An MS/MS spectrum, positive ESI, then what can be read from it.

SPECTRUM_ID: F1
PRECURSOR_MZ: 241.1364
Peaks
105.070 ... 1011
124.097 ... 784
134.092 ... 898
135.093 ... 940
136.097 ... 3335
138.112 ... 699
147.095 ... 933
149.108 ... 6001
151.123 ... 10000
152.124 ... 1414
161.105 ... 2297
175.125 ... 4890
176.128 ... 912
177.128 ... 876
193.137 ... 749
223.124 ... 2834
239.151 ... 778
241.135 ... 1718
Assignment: Small ions: 105.070 C8H9+. Candidate ion formulas, none certain: C12H21N2OS+ (score 0.39, explains 52%). Retention 3.6 min.

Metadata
Organism: Bacillus subtilis
Instrument: maXis
Strain: EA-CB0015
Genotype: morphotype T
Data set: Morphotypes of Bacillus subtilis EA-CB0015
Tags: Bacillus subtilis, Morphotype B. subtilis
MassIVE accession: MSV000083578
